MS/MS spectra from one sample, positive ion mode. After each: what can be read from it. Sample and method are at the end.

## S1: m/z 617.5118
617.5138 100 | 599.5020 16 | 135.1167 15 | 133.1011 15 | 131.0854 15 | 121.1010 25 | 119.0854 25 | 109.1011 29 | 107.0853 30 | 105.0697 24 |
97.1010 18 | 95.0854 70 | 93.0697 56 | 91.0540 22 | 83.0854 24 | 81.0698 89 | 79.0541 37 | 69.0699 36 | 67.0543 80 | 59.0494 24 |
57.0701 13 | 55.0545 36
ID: Ion formula probably C39H69O5+. RT 217 s.
Annotated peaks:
- 55.0545 = C4H7+
- 57.0701 = C4H9+
- 59.0494 = C3H7O+
- 67.0543 = C5H7+
- 69.0699 = C5H9+
- 79.0541 = C6H7+
- 81.0698 = C6H9+
- 83.0854 = C6H11+
- 91.0540 = C7H7+
- 93.0697 = C7H9+
- 95.0854 = C7H11+
- 97.1010 = C7H13+
- 105.0697 = C8H9+
- 107.0853 = C8H11+
- 109.1011 = C8H13+
- 119.0854 = C9H11+
- 121.1010 = C9H13+
- 131.0854 = C10H11+
- 133.1011 = C10H13+
- 135.1167 = C10H15+
- 599.5020 = C39H67O4+ loss of H2O
- 617.5138 = precursor

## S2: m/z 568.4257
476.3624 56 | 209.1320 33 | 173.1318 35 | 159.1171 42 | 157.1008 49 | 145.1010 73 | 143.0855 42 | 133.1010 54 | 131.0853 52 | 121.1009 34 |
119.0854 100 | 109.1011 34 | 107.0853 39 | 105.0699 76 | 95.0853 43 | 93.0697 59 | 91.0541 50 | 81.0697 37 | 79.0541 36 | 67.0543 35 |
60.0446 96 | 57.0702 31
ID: Ranked ion formulas (unconfirmed): C38H54N3O+, score 0.11. By mass alone: 173.1318 C13H17+, 159.1171 C12H15+, 157.1008 C12H13+, 145.1010 C11H13+, 143.0855 C11H11+, 133.1010 C10H13+, 131.0853 C10H11+, 121.1009 C9H13+, 119.0854 C9H11+, 109.1011 C8H13+, 107.0853 C8H11+, 105.0699 C8H9+, 95.0853 C7H11+, 93.0697 C7H9+, 91.0541 C7H7+, 81.0697 C6H9+, 79.0541 C6H7+, 67.0543 C5H7+, 60.0446 C2H6NO+, 57.0702 C4H9+. Often a marker: 91.0541 (benzyl or tropylium); isomers are possible. RT 217 s.

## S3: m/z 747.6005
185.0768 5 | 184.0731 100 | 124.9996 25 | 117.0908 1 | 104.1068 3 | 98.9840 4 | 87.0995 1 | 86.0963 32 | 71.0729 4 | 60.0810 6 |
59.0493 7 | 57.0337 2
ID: Ranked ion formulas (unconfirmed): C41H84N2O7P+, score 0.58. Top candidate: [M+H]+ of C41H83N2O7P. If C41H84N2O7P+: assigned ions: 184.0731 C5H15NO4P+, 124.9996 C2H6O4P+, 98.9840 H4O4P+, 86.0963 C5H12N+, 60.0810 C3H10N+, 59.0493 C3H7O+. RT 215 s.

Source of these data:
Source: Mus musculus
Instrument: Q Exactive
Health: Chagas disease (infected)
Method: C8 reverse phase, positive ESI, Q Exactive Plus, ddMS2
Time: 12 days
Stomach position: right
Material: stomach tissue
Study: Mice GIMap Stomach Positive
Repository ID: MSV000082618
